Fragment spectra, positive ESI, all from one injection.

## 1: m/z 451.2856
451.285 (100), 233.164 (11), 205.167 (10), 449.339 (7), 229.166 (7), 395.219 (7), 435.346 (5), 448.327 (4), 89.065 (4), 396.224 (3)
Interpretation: Mass differences fit C4H8 to 395.219. Retention time: 469 s.

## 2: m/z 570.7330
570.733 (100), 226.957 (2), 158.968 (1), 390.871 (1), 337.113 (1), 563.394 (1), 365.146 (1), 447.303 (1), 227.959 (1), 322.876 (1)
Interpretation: Reads as inorganic or metal-containing ion. This scan alone may not settle the call. Retention time: 599 s.

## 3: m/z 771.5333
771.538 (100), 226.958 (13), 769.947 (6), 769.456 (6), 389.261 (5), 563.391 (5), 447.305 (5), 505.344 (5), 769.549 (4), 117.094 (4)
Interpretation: Unknown. Retention time: 581 s.

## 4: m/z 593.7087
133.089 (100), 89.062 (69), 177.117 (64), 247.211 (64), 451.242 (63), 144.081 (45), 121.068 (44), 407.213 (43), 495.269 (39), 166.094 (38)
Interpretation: Small ions: 89.062 C4H9O2+. Retention time: 413 s.

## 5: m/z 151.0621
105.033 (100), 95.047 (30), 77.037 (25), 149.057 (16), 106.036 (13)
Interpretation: Likely formula C6H6N4O ([M+H]+, ion C6H7N4O+). This scan alone may not settle the call. Retention time: 360 s.

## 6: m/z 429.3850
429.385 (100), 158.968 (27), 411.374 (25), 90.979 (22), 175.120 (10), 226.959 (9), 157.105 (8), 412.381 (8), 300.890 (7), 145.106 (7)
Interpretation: Mass differences fit H2O to 411.374. Retention time: 568 s.

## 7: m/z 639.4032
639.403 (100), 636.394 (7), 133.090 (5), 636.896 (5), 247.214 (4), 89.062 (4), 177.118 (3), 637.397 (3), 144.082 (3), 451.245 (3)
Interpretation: Best ion formula, uncertain: C33H60NaO10+. This ion alone may not settle the call. Retention time: 418 s.

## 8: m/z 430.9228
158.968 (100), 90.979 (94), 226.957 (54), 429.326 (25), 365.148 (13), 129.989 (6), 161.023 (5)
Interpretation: Reads as inorganic or metal-containing ion. Retention time: 628 s.

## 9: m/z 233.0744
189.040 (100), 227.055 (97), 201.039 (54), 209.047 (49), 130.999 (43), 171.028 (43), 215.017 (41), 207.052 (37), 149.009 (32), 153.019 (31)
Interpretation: Likely calcium adduct ion: CaC8H19NO2S+. This scan alone may not settle the call. Retention time: 368 s.

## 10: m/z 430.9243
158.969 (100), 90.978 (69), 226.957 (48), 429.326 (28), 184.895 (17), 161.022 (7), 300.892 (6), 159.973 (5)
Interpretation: Reads as inorganic or metal-containing ion. Retention time: 596 s.

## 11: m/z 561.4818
561.482 (100, C36H65O4+ (precursor)), 133.085 (28), 89.059 (19), 451.226 (18), 559.375 (18), 177.111 (18), 407.199 (16), 247.204 (16, C17H27O+), 121.063 (13, C8H9O+), 543.472 (12, C36H63O3+ loss of H2O)
Interpretation: Ion formula C36H65O4+; adduct and structure open. This scan alone may not settle the call. Retention time: 411 s.

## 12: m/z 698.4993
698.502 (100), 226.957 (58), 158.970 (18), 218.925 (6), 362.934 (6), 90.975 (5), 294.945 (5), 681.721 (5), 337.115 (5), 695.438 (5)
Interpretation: Reads as inorganic or metal-containing ion. This scan alone may not settle the call. Retention time: 623 s.

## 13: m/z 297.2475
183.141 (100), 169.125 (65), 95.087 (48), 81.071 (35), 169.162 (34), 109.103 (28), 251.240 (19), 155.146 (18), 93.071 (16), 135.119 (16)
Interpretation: Mass differences fit CH2O2 to 251.240. Small ions: 135.119 C10H15+, 109.103 C8H13+, 95.087 C7H11+, 93.071 C7H9+, 81.071 C6H9+. Retention time: 422 s.

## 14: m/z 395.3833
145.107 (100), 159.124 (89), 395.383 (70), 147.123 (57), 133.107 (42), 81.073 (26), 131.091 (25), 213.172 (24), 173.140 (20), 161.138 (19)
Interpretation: Unassigned. Retention time: 475 s.

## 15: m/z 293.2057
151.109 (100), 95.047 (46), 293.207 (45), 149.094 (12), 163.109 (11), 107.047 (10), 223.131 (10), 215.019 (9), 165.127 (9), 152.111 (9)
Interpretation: Ranked ion formulas (unconfirmed): C13H29N2O5+ 0.60. If right, neutral C13H28N2O5, [M+H]+. Assuming C13H29N2O5+: peaks explained: 223.131 C8H19N2O5+, 165.127 C11H17O+, 163.109 C6H15N2O3+, 151.109 C5H15N2O3+, 149.094 C5H13N2O3+, 107.047 C2H7N2O3+. Retention time: 373 s.

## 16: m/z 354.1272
105.030 (100, C5H6NaO+), 163.070 (40), 199.039 (11, C12H7O3+), 106.034 (9), 181.029 (5), 303.064 (5), 95.045 (5), 239.069 (4)
Interpretation: Best ion formula, uncertain: C18H21NNaO5+. This ion alone may not settle the call. Retention time: 404 s.

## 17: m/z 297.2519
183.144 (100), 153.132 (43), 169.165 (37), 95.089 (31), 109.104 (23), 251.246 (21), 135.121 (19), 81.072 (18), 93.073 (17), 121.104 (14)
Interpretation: Mass differences fit CH2O2 to 251.246. Small ions: 81.072 C6H9+. Retention time: 424 s.

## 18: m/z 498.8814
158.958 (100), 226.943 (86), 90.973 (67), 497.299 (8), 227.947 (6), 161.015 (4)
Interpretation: Reads as inorganic or metal-containing ion. Retention time: 648 s.

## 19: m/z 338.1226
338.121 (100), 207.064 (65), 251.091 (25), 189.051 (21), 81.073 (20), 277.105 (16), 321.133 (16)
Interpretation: Ranked ion formulas (unconfirmed): C14H21NNaO7+ 0.09. Retention time: 461 s.

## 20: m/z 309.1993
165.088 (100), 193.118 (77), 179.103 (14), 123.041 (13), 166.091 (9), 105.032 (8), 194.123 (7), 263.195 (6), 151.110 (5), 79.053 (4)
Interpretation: Ranked ion formulas (unconfirmed): C13H29N2O6+ 0.13. Retention time: 385 s.

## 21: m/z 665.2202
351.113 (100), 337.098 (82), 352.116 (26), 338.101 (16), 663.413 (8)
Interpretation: Ranked ion formulas (unconfirmed): C33H38NaO13+ 0.14; C35H37O13+ 0.10. Retention time: 382 s.

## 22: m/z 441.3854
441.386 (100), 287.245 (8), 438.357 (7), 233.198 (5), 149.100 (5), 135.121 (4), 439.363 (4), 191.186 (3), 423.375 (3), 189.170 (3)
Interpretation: Mass differences fit H2O to 423.375. Retention time: 533 s.

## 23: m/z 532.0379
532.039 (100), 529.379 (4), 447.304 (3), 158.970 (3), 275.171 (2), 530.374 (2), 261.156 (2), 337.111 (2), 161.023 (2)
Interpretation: Reads as inorganic or metal-containing ion. This scan alone may not settle the call. Retention time: 576 s.

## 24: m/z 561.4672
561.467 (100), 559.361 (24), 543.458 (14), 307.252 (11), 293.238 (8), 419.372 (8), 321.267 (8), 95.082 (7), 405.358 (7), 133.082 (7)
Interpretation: Mass differences fit H2O to 543.458. Retention time: 409 s.

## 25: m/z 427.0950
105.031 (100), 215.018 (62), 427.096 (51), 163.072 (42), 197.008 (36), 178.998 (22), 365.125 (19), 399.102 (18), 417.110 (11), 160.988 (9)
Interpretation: Ranked ion formulas (unconfirmed): C21H19N2O6S+ 0.19; C16H19N4O8S+ 0.09. Mass differences fit CO to 399.102. Retention time: 395 s.

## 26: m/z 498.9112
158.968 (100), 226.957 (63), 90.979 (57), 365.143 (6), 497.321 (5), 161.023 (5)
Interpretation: Reads as inorganic or metal-containing ion. Retention time: 638 s.

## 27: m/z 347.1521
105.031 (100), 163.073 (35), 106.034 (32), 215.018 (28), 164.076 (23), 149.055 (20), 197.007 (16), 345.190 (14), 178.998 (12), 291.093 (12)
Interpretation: Best ion formula, uncertain: C19H23O6+. This spectrum alone may not be enough to confirm it. Some main peaks are unassigned, so the spectrum may be mixed. Retention time: 391 s.

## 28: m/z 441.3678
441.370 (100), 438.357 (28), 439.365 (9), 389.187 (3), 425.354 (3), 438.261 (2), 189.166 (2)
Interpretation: Best ion formula, uncertain: C30H49O2+. This scan alone may not settle the call. Retention time: 532 s.

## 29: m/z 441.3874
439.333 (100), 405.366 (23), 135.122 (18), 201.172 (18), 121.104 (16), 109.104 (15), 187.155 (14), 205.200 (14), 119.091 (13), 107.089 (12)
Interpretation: Mass differences fit 2 H2O to 405.366. Retention time: 501 s.

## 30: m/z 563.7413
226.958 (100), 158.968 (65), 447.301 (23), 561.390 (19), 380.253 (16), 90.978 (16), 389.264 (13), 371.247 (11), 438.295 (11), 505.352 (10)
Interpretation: Reads as inorganic or metal-containing ion. This scan alone may not settle the call. Retention time: 605 s.

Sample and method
Organism: Homo sapiens
Acquired on: impact
Method: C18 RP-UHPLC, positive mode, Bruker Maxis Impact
Material: Stool
Dataset: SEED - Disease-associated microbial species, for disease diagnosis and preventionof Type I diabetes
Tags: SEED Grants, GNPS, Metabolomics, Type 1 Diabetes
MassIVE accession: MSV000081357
